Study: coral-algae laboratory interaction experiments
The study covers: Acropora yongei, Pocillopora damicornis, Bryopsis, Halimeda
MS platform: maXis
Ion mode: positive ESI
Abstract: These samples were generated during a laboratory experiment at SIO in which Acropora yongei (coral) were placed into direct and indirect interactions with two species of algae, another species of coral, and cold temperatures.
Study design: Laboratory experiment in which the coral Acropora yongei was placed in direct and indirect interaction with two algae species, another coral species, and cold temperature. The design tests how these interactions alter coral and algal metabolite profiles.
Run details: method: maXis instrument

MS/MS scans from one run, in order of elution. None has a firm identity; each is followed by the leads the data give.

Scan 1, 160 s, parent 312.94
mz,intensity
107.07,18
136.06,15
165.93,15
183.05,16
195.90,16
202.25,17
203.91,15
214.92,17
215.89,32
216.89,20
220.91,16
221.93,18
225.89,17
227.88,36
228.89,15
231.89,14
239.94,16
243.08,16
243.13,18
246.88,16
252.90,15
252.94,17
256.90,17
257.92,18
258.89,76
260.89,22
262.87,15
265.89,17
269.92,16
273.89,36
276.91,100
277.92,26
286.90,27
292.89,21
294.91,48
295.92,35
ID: Reads as inorganic or metal-containing ion. Estimated probability 0.65.

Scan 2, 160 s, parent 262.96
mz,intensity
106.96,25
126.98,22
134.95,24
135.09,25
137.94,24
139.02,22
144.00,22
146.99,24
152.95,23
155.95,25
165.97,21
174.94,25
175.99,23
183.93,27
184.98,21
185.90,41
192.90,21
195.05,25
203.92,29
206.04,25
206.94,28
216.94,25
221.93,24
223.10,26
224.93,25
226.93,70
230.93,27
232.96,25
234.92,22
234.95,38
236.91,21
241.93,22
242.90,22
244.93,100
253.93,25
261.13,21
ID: Reads as inorganic or metal-containing ion. Estimated probability 0.65.

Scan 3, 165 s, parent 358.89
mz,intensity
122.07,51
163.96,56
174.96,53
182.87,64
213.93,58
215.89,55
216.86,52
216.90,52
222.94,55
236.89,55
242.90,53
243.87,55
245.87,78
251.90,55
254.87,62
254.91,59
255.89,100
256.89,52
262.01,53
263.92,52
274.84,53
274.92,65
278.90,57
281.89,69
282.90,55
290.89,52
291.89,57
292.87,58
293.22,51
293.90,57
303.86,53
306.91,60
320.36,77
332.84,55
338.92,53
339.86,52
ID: Reads as inorganic or metal-containing ion. Estimated probability 0.65.

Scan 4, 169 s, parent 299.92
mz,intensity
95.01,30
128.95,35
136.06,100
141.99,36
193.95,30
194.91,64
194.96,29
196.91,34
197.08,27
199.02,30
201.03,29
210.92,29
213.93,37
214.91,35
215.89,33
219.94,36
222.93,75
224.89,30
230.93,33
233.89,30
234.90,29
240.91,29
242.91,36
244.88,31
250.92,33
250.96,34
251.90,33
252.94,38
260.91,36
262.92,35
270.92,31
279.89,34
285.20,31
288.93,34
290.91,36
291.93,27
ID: Reads as inorganic or metal-containing ion. Estimated probability 0.65.

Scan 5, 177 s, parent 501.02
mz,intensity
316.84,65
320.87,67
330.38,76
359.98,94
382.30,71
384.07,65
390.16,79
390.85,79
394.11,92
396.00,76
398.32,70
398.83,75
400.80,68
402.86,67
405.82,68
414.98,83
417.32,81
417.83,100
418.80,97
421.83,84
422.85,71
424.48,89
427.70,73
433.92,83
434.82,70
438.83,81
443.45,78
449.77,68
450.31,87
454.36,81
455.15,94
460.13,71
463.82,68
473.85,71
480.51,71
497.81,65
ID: Reads as inorganic or metal-containing ion. Estimated probability 0.65.

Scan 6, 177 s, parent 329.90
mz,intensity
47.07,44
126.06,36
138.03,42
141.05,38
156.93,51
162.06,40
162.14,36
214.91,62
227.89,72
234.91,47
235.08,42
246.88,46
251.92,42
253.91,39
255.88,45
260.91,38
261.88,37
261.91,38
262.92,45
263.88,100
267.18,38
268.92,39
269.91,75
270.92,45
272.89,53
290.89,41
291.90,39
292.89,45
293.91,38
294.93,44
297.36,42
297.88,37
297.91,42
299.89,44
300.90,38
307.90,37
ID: Reads as inorganic or metal-containing ion. Estimated probability 0.65.

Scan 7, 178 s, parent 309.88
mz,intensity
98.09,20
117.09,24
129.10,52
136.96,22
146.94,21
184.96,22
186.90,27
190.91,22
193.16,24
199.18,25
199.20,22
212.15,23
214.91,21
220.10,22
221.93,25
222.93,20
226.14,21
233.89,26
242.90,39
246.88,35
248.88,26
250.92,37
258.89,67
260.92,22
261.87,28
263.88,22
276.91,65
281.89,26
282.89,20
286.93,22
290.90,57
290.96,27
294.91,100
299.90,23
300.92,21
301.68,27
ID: Reads as inorganic or metal-containing ion. Estimated probability 0.65.

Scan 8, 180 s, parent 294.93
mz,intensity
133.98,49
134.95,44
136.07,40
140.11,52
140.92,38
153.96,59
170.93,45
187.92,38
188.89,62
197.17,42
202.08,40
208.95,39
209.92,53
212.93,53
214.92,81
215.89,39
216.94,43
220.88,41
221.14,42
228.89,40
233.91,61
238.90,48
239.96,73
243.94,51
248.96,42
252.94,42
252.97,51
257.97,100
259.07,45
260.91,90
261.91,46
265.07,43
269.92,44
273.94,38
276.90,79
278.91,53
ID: Reads as inorganic or metal-containing ion. Estimated probability 0.65.
